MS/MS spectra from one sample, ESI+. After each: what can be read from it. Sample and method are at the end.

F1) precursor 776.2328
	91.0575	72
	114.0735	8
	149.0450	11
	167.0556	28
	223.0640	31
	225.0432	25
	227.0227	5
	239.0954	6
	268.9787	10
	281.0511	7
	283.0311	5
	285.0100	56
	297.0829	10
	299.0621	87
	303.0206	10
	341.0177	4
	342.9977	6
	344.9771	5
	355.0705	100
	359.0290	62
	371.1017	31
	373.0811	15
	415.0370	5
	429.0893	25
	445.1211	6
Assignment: Reads as siloxane background ion. RT = 762 s

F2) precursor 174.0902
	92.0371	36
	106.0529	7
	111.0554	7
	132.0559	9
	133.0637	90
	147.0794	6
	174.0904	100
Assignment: By mass alone: 132.0559 C7H6N3+. No formula scored well. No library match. RT = 761 s

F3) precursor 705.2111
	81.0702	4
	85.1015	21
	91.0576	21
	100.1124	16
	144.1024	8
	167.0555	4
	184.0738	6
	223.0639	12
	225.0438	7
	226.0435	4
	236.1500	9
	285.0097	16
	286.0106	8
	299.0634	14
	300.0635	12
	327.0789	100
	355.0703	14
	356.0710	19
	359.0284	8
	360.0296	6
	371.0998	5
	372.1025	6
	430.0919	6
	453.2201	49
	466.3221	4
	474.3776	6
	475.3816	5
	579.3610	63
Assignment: Reads as siloxane background ion. A better scan would help confirm this. RT = 774 s

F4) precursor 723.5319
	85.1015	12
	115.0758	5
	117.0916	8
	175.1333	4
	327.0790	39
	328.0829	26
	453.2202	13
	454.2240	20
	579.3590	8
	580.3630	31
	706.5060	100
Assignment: Neutral losses: NH3 to 706.5060. By mass alone: 117.0916 C6H13O2+, 85.1015 C6H13+. No formula scored well. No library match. RT = 752 s

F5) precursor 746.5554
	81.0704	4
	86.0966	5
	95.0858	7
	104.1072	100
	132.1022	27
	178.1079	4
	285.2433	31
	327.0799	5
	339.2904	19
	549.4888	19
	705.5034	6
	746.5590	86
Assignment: C44H76NO8+; most likely C44H75NO8 as [M+H]+. No structure assigned. A better scan would help confirm this. RT = 775 s.
Peaks: 746.5590 C44H76NO8+ precursor; 549.4888 C35H65O4+ (loss of C9H11NO4); 339.2904 C21H39O3+; 285.2433 C17H33O3+; 178.1079 C7H16NO4+; 132.1022 C6H14NO2+; 104.1072 C5H14NO+; 95.0858 C7H11+; 86.0966 C5H12N+; 81.0704 C6H9+

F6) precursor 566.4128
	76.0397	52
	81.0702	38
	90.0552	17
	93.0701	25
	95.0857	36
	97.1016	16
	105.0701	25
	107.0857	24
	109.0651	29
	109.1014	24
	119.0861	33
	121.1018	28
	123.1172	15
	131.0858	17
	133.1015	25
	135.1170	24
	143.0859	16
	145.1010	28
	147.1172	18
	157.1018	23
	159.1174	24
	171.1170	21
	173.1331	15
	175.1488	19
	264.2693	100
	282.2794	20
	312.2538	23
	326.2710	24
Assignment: By mass alone: 173.1331 C13H17+, 171.1170 C13H15+, 159.1174 C12H15+, 157.1018 C12H13+, 147.1172 C11H15+, 145.1010 C11H13+, 143.0859 C11H11+, 135.1170 C10H15+, 133.1015 C10H13+, 131.0858 C10H11+, 123.1172 C9H15+, 121.1018 C9H13+, 119.0861 C9H11+, 109.1014 C8H13+, 109.0651 C7H9O+, 107.0857 C8H11+, 105.0701 C8H9+, 97.1016 C7H13+, 95.0857 C7H11+, 93.0701 C7H9+, 90.0552 C3H8NO2+, 81.0702 C6H9+, 76.0397 C2H6NO2+. No formula scored well. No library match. RT = 753 s

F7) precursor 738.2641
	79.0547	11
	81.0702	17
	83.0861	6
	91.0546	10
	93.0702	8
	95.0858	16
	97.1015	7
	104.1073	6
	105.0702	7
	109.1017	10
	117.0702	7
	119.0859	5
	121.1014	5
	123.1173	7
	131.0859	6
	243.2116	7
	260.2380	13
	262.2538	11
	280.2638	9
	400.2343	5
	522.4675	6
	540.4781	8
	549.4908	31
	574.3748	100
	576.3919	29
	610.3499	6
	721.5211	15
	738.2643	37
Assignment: By mass alone: 131.0859 C10H11+, 123.1173 C9H15+, 121.1014 C9H13+, 119.0859 C9H11+, 117.0702 C9H9+, 109.1017 C8H13+, 105.0702 C8H9+, 104.1073 C5H14NO+, 97.1015 C7H13+, 95.0858 C7H11+, 93.0702 C7H9+, 91.0546 C7H7+, 83.0861 C6H11+, 81.0702 C6H9+, 79.0547 C6H7+. No formula scored well. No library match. RT = 766 s

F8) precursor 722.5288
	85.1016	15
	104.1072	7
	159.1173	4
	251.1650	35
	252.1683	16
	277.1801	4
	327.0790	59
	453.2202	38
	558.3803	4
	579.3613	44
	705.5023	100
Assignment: Best ion formula, uncertain: C45H73NO4P+. RT = 782 s.
Ranked candidates for C45H69O4P [M+NH4]+: tris(4-nonylphenyl) phosphate, CCCCCCCCCc1ccc(OP(=O)(Oc2ccc(CCCCCCCCC)cc2)Oc2ccc(CCCCCCCCC)cc2)cc1 (0.20); tris(2-nonylphenyl) phosphate, CCCCCCCCCc1ccccc1OP(=O)(Oc1ccccc1CCCCCCCCC)Oc1ccccc1CCCCCCCCC (0.05); (3-nonylphenyl) bis(4-nonylphenyl) phosphate, CCCCCCCCCc1ccc(OP(=O)(Oc2ccc(CCCCCCCCC)cc2)Oc2cccc(CCCCCCCCC)c2)cc1 (0.03); CC(C)CCCCCCc1ccc(OP(=O)(Oc2ccc(CCCCCCC(C)C)cc2)Oc2ccc(CCCCCCC(C)C)cc2)cc1 (in silico) (0.03); something else (0.69)
Peaks: 705.5023 C45H70O4P+ (loss of NH3); 579.3613 C36H52O4P+ (loss of C9H21N); 453.2202 C27H34O4P+; 327.0790 C18H16O4P+; 159.1173 C12H15+; 85.1016 C6H13+

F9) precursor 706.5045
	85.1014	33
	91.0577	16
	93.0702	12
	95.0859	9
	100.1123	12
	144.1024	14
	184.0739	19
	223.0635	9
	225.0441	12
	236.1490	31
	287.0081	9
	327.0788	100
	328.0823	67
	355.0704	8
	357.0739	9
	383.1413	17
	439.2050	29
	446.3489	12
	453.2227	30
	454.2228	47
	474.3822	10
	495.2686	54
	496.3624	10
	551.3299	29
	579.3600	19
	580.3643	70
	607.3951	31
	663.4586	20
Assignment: By mass alone: 144.1024 C7H14NO2+, 100.1123 C6H14N+, 95.0859 C7H11+, 93.0702 C7H9+, 85.1014 C6H13+. No formula scored well. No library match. RT = 774 s

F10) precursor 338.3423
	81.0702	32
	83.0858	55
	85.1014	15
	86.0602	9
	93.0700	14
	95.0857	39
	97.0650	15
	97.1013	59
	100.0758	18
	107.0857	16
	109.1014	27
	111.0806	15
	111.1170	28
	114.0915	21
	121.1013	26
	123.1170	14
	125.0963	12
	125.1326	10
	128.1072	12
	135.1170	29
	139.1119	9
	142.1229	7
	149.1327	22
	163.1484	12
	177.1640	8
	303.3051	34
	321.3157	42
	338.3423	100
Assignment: C22H44NO+; most likely C22H43NO as [M+H]+. No structure assigned. RT = 757 s.
Peaks: 338.3423 C22H44NO+ precursor; 321.3157 C22H41O+ (loss of NH3); 303.3051 C22H39+ (loss of H2O + NH3); 177.1640 C13H21+ (loss of C9H23NO); 163.1484 C12H19+ (loss of C10H25NO); 149.1327 C11H17+ (loss of C11H27NO); 142.1229 C8H16NO+ (loss of C14H28); 139.1119 C9H15O+ (loss of C13H29N); 135.1170 C10H15+; 128.1072 C7H14NO+; 125.1326 C9H17+; 125.0963 C8H13O+; 123.1170 C9H15+; 121.1013 C9H13+; 114.0915 C6H12NO+; 111.1170 C8H15+; 111.0806 C7H11O+; 109.1014 C8H13+; 107.0857 C8H11+; 100.0758 C5H10NO+; 97.1013 C7H13+; 97.0650 C6H9O+; 95.0857 C7H11+; 93.0700 C7H9+; 86.0602 C4H8NO+; 85.1014 C6H13+; 83.0858 C6H11+; 81.0702 C6H9+

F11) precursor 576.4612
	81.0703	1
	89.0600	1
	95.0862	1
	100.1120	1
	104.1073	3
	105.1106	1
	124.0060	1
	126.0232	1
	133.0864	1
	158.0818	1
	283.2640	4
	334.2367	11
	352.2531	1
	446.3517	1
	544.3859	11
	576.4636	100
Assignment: C33H63NNaO5+; most likely C33H63NO5 as [M+Na]+. No structure assigned. A better scan would help confirm this. RT = 781 s.
Ranked candidates for C33H63NO5 [M+Na]+: NAGly 15:0/16:0, CCCCCCCCCCCCCCC(=O)OC(CCCCCCCC)CCCCCCC(=O)NCC(=O)O (0.09); Topostin B-553, CCCCCCCCCCCCCC(CC(=O)NCC(=O)O)OC(=O)CCCCCCCCCCCC(C)C (0.06); something else (0.85)
Peaks: 576.4636 C33H63NNaO5+ precursor; 334.2367 C18H33NNaO3+; 283.2640 C18H35O2+; 158.0818 C7H12NO3+; 104.1073 C5H14NO+; 100.1120 C6H14N+; 95.0862 C7H11+; 81.0703 C6H9+

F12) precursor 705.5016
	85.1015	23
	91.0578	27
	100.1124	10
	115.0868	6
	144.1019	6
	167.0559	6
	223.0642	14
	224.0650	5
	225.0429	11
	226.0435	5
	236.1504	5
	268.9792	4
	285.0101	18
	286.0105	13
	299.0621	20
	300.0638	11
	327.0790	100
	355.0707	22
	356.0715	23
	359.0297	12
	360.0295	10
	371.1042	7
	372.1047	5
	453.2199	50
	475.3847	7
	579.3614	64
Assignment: Best ion formula, uncertain: C45H70O4P+. A better scan would help confirm this. RT = 772 s.
Ranked candidates for C45H69O4P [M+H]+: tris(2-nonylphenyl) phosphate, CCCCCCCCCc1ccccc1OP(=O)(Oc1ccccc1CCCCCCCCC)Oc1ccccc1CCCCCCCCC (0.10); CCCCCCC(C)(C)c1ccc(OP(=O)(Oc2ccc(C(C)(C)CCCCCC)cc2)Oc2ccc(C(C)(C)CCCCCC)cc2)cc1 (in silico) (0.04); tris(4-nonylphenyl) phosphate, CCCCCCCCCc1ccc(OP(=O)(Oc2ccc(CCCCCCCCC)cc2)Oc2ccc(CCCCCCCCC)cc2)cc1 (0.03); something else (0.83)
Peaks: 579.3614 C36H52O4P+ (loss of C9H18); 453.2199 C27H34O4P+; 327.0790 C18H16O4P+; 85.1015 C6H13+

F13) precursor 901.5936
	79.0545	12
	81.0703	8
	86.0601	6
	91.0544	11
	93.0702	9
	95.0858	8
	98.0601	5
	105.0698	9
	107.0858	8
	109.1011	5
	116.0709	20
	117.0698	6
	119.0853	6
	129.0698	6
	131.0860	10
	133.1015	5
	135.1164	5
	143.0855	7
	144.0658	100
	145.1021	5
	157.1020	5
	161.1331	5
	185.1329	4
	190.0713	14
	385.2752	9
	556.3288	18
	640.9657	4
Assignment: By mass alone: 161.1331 C12H17+, 144.0658 C6H10NO3+, 143.0855 C11H11+, 133.1015 C10H13+, 131.0860 C10H11+, 129.0698 C10H9+, 119.0853 C9H11+, 117.0698 C9H9+, 116.0709 C5H10NO2+, 109.1011 C8H13+, 107.0858 C8H11+, 105.0698 C8H9+, 98.0601 C5H8NO+, 95.0858 C7H11+, 93.0702 C7H9+, 91.0544 C7H7+, 86.0601 C4H8NO+, 81.0703 C6H9+, 79.0545 C6H7+. No formula scored well. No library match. RT = 760 s

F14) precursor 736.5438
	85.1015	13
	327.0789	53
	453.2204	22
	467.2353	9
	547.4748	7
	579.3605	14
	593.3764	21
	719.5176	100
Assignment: Best ion formula, uncertain: C46H75NO4P+. This ion alone may not settle the call. RT = 772 s.
Peaks: 719.5176 C46H72O4P+ (loss of NH3); 593.3764 C37H54O4P+ (loss of C9H21N); 579.3605 C36H52O4P+ (loss of C10H23N); 467.2353 C28H36O4P+; 453.2204 C27H34O4P+; 327.0789 C18H16O4P+; 85.1015 C6H13+

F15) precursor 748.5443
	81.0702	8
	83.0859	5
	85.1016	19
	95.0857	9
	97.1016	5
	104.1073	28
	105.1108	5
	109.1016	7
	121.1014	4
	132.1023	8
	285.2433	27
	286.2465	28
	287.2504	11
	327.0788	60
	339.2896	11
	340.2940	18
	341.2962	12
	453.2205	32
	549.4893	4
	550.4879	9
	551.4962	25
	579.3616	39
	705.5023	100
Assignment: By mass alone: 132.1023 C6H14NO2+, 109.1016 C8H13+, 104.1073 C5H14NO+, 95.0857 C7H11+, 85.1016 C6H13+, 83.0859 C6H11+, 81.0702 C6H9+. Often a marker: 104.1073 (choline); isomers are possible. No formula scored well. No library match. RT = 779 s

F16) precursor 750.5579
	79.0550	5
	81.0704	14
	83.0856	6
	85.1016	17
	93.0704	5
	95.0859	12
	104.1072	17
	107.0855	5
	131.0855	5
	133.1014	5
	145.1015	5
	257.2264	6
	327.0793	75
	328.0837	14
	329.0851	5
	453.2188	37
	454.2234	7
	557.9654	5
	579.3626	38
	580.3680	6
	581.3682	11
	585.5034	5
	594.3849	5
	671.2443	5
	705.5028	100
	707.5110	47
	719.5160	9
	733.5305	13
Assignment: Neutral losses: NH3 to 733.5305. By mass alone: 145.1015 C11H13+, 104.1072 C5H14NO+, 95.0859 C7H11+, 93.0704 C7H9+, 85.1016 C6H13+, 83.0856 C6H11+, 81.0704 C6H9+. Often a marker: 104.1072 (choline); isomers are possible. No formula scored well. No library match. RT = 753 s

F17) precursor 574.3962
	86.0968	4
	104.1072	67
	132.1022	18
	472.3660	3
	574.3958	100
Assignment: By mass alone: 132.1022 C6H14NO2+, 104.1072 C5H14NO+, 86.0968 C5H12N+. Often a marker: 104.1072 (choline); isomers are possible. Tentative formulas, best first: C30H56NO9+ (83% of fragment height). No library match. RT = 777 s

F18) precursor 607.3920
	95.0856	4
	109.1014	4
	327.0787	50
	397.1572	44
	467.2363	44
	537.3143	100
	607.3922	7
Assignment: C38H56O4P+; most likely C38H55O4P as [M+H]+. No structure assigned. Likely class: Organic phosphoric acids and derivatives. RT = 768 s.
Ranked candidates for C38H55O4P [M+H]+: CCC(C)(C)c1ccc(OP(=O)(Oc2ccccc2)Oc2ccc(C(C)(C)CC)cc2C(C)(C)CC)c(C(C)(C)CC)c1 (in silico) (0.10); CCC(C)(C)c1ccc(OP(=O)(Oc2ccc(C(C)(C)CC)cc2)Oc2ccc(C(C)(C)CC)cc2C(C)(C)CC)cc1 (in silico) (0.06); something else (0.84)
Peaks: 607.3922 C38H56O4P+ precursor; 537.3143 C33H46O4P+ (loss of C5H10); 467.2363 C28H36O4P+ (loss of C10H20); 397.1572 C23H26O4P+; 327.0787 C18H16O4P+; 109.1014 C8H13+; 95.0856 C7H11+

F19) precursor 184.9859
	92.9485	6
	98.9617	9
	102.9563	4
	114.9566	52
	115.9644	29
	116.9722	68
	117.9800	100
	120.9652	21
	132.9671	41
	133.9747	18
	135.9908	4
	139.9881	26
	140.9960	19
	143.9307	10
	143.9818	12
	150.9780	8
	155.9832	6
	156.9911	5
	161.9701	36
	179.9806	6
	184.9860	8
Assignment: Reads as inorganic or metal-containing ion. RT = 777 s

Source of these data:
Source given for the study: environmental samples
MS platform: Q Exactive
Material: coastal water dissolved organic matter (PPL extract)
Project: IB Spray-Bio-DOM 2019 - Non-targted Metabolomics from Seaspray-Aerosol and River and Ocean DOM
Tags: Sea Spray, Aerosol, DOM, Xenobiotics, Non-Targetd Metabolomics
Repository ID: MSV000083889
